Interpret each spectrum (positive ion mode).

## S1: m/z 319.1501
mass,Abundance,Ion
319.1500,996,precursor
303.1238,478,
302.1245,3206,C14H16N5O3+ loss of NH3
285.1166,356,
284.1118,1602,C14H14N5O2+ loss of H2O + NH3
278.1316,1122,
277.1284,10000,C13H17N4O3+ loss of CH2N2
260.1193,515,
259.1179,3420,C13H15N4O2+ loss of CH4N2O
257.1023,359,
233.1383,925,C12H17N4O+ loss of C2H2N2O2
232.0782,417,
231.0754,3022,C12H11N2O3+ loss of C2H8N4
230.0919,346,
203.0810,212,
202.0978,233,
187.0850,358,
151.0608,453,C6H7N4O+
150.0538,572,C8H8NO2+
140.0818,401,
134.0595,266,
132.0438,602,C8H6NO+
127.0725,201,
126.0661,221,
113.0702,282,
111.0555,248,
Best ion formula, uncertain: C14H19N6O3+. This scan alone may not settle the call. It comes off at 2.0 min.

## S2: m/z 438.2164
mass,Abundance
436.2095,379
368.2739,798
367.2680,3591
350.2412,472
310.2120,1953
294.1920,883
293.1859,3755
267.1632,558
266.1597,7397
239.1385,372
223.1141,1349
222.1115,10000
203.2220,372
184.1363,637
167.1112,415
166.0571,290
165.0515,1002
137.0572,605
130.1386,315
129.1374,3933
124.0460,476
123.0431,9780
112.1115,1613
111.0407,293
Fragments with one fitting formula: 129.1374 C7H17N2+, 112.1115 C7H14N+. It comes off at 1.7 min.

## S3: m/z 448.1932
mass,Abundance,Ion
448.1938,3867,precursor
407.1742,618,
406.1713,2590,C18H24N5O6+ loss of CH2N2
319.1505,251,
303.1261,600,
302.1239,3181,C14H16N5O3+
301.1401,1053,
285.1159,243,
284.1126,1766,
260.1202,1736,
259.1178,10000,C13H15N4O2+
230.0911,385,
202.0960,267,
145.0488,377,
133.0476,227,
132.0440,279,
127.0393,252,
121.0635,488,C8H9O+
115.0371,230,
97.0274,208,
85.0285,267,
[M+H]+ of C19H25N7O6; best candidate, uncertain: NC1=NC2NCC(CNc3ccc(C(=O)NC(CCC(=O)O)C(=O)O)cc3)NC2C(=O)N1. Class: Carboxylic acids and derivatives. It comes off at 1.9 min.
Chance of each structure for C19H25N7O6 [M+H]+: 0.57 NC1=NC2NCC(CNc3ccc(C(=O)NC(CCC(=O)O)C(=O)O)cc3)NC2C(=O)N1; 0.43 none of these

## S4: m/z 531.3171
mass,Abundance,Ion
531.3167,3062,precursor
294.1884,1986,
293.1850,10000,
223.1148,1268,
222.1114,9385,C12H16NO3+
165.0533,399,
123.0425,304,
Likely Kukoamine A, O=C(CCc1ccc(O)c(O)c1)NCCCNCCCCNCCCNC(=O)CCc1ccc(O)c(O)c1 (C28H42N4O6, [M+H]+). Class: Phenols. It comes off at 1.6 min.
Chance of each structure for C28H42N4O6 [M+H]+: 0.80 Kukoamine A, O=C(CCc1ccc(O)c(O)c1)NCCCNCCCCNCCCNC(=O)CCc1ccc(O)c(O)c1; 0.14 Kukoamine B, NCCCN(CCCCNCCCNC(=O)CCc1ccc(O)c(O)c1)C(=O)CCc1ccc(O)c(O)c1; 0.06 none of these

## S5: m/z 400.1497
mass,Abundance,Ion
400.1489,840,precursor
398.2239,647,
382.1443,2003,
370.1381,685,C19H20N3O5+ loss of CH2O
365.1354,681,
364.1265,1534,C20H18N3O4+ loss of 2 H2O
354.1417,671,C19H20N3O4+ loss of CH2O2
352.1262,830,C19H18N3O4+ loss of CH4O2
341.1321,1805,
340.1282,10000,C18H18N3O4+ loss of C2H4O2
336.1293,1139,C19H18N3O3+ loss of CH2O2 + H2O
324.1321,753,C18H18N3O3+ loss of C2H4O3
318.1269,565,
312.1353,632,
311.1243,739,C19H19O4+ loss of CH3N3O2
310.1179,3601,C17H16N3O3+ loss of C3H6O3
298.1178,463,
295.1245,850,
294.1234,3813,
266.1282,989,
217.0937,473,C12H13N2O2+
200.0727,492,
188.0818,898,
176.0813,1115,C9H10N3O+
148.0848,531,C8H10N3+
147.0422,468,C9H7O2+
146.0706,801,C8H8N3+
144.0797,1014,C10H10N+
C20H22N3O6+; most likely C20H21N3O6 as [M+H]+. No structure assigned. It comes off at 1.5 min.

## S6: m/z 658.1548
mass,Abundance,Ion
658.1548,2830,precursor
640.1503,930,
584.1284,1797,C23H26N3O15+ loss of C3H6S
583.1215,5039,C24H27N2O13S+ loss of C2H5NO2
537.1176,975,C24H25O14+
529.1110,1083,
392.0599,788,
391.0607,2646,
373.0485,1265,
337.0484,4983,
320.0226,2183,
302.0105,811,
296.0379,1265,
295.0377,4580,
292.0264,3357,
274.0162,788,
263.0106,1128,
262.0143,2800,
235.0267,879,
234.0214,10000,
219.0088,3550,
207.0101,1775,
192.9943,771,C9H5O3S+
179.0132,2075,
153.0247,760,
131.0441,6230,C4H7N2O3+
125.0331,3611,C5H5N2O2+
113.0327,1236,C4H5N2O2+
Best ion formula, uncertain: C26H32N3O15S+. It comes off at 1.8 min.

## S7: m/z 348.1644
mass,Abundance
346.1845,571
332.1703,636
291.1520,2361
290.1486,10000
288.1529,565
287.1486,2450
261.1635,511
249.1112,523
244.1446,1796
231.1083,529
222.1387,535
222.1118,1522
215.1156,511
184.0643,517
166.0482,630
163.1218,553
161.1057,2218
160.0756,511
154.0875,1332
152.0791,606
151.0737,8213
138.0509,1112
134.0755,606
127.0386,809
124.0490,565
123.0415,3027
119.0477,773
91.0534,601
Ion formula C15H26NO8+; adduct and structure open. This scan alone may not settle the call. Some main peaks are unassigned, so the spectrum may be mixed. It comes off at 1.7 min.

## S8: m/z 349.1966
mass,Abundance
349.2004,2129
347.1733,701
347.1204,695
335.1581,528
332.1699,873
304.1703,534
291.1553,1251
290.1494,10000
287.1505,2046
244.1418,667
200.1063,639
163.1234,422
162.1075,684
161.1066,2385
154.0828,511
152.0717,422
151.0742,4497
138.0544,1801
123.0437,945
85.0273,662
No confident match or formula. It comes off at 1.7 min.

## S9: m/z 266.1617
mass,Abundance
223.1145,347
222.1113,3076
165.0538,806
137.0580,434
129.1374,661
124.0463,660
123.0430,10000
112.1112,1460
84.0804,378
Fragments with one fitting formula: 129.1374 C7H17N2+, 112.1112 C7H14N+. It comes off at 1.6 min.

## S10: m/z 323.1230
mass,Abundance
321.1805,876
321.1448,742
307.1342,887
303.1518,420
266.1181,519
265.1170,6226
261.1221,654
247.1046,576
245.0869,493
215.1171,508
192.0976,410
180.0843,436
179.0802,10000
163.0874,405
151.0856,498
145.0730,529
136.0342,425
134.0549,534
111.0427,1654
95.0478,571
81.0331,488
Candidate ion formulas, none certain: C15H19N2O6+, score 0.35. It comes off at 1.8 min.

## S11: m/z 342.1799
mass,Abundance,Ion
239.0457,423,
227.1344,265,
210.1124,233,
203.1179,265,
201.0955,235,
165.0530,1263,C9H9O3+
160.0369,280,
147.0881,250,
145.0833,924,
144.0791,10000,C10H10N+
123.0424,2534,C7H7O2+
C19H24N3O3+; most likely C19H20N2O3 as [M+NH4]+. No structure assigned. It comes off at 1.7 min.
Chance of each structure for C19H20N2O3 [M+NH4]+: 0.22 O=C(CCc1ccc(O)c(O)c1)NCCc1c[nH]c2ccccc12 (in silico); 0.78 none of these

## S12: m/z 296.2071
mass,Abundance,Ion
296.2083,1979,precursor
294.1786,546,
279.1819,569,
262.1538,1521,
262.1164,882,
261.1697,668,C14H21N4O+ loss of H2O + NH3
249.0867,1016,
244.1460,703,
238.1626,1555,
237.1589,10000,C13H21N2O2+ loss of CH5N3
220.0968,789,
219.1479,7266,C13H19N2O+ loss of CH7N3O
201.1383,1578,C13H17N2+ loss of CH9N3O2
192.1008,859,C11H14NO2+
192.0638,726,
189.1373,685,C12H17N2+
175.1212,894,C11H15N2+
171.0900,731,C11H11N2+
163.1200,882,
162.1122,1178,
161.1118,627,
159.0903,1462,C10H11N2+
148.0713,627,
147.0812,847,
146.0599,801,C9H8NO+
145.0461,1057,
122.0599,801,C7H8NO+
109.0288,517,C6H5O2+
Best ion formula, uncertain: C14H26N5O2+. It comes off at 1.6 min.

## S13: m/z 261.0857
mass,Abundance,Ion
189.0752,323,
188.0698,3101,C11H10NO2+ loss of C2H3NO2
171.0626,1136,
170.0591,10000,C11H8NO+ loss of C2H5NO3
145.0742,684,C9H9N2+
143.0680,250,
142.0637,2489,C10H8N+
118.0664,224,
115.0531,496,C9H7+
[M+H]+ of C13H12N2O4; best candidate, uncertain: O=C(O)C1Cc2c([nH]c3ccccc23)C(C(=O)O)N1. It comes off at 1.8 min.
Chance of each structure for C13H12N2O4 [M+H]+: 0.59 O=C(O)C1Cc2c([nH]c3ccccc23)C(C(=O)O)N1; 0.41 none of these

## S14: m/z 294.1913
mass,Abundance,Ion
294.1917,2186,precursor
276.1830,309,
259.1550,590,C14H19N4O+ loss of H2O + NH3
241.1481,396,
236.1471,972,
235.1420,7070,C13H19N2O2+ loss of CH5N3
229.1427,1088,C13H17N4+ loss of CH7NO2
218.1345,1045,
217.1325,10000,C13H17N2O+ loss of CH7N3O
205.1310,1727,C12H17N2O+ loss of C2H7N3O
204.1248,1765,
199.1221,668,C13H15N2+ loss of CH9N3O2
190.1402,864,
189.1370,4507,C12H17N2+
188.1289,576,
187.1227,1913,C12H15N2+
185.1069,427,C12H13N2+
176.1307,894,
175.1218,1619,C11H15N2+
173.1084,958,
163.1221,450,C10H15N2+
162.1144,717,
161.1039,462,
159.0925,401,
149.1086,984,
148.0989,531,
147.0908,899,C9H11N2+
145.0758,401,C9H9N2+
C14H24N5O2+; most likely C14H23N5O2 as [M+H]+. No structure assigned. This scan alone may not settle the call. It comes off at 1.9 min.

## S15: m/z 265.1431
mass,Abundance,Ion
223.1166,661,
222.1106,4155,
177.0531,5464,C10H9O3+ loss of C5H12O
176.0704,653,
175.0809,600,
165.0528,1477,C9H9O3+
159.1167,487,C12H15+
158.0733,1059,
156.0932,471,
149.0591,1148,C9H9O2+
147.0811,820,
145.0268,5508,C9H5O2+
142.0714,503,
137.0574,531,C8H9O2+
135.0787,901,C9H11O+
131.0853,978,C10H11+
129.1356,576,
124.0464,1132,
123.0432,10000,C7H7O2+
121.0642,958,C8H9O+
119.0845,621,C9H11+
117.0316,990,C8H5O+
112.1109,1830,
111.0435,491,C6H7O2+
108.0791,612,
105.0686,1047,C8H9+
91.0539,694,C7H7+
84.0820,937,
Best ion formula, uncertain: C15H21O4+. It comes off at 1.9 min.

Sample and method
Sample origin: Solanum tuberosum
Mass spectrometer: maXis
Preparation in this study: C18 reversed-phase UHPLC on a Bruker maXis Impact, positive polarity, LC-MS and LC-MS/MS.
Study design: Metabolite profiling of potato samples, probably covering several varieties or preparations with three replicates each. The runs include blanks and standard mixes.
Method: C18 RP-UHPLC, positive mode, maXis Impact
Project: Food potato 2018
Accession: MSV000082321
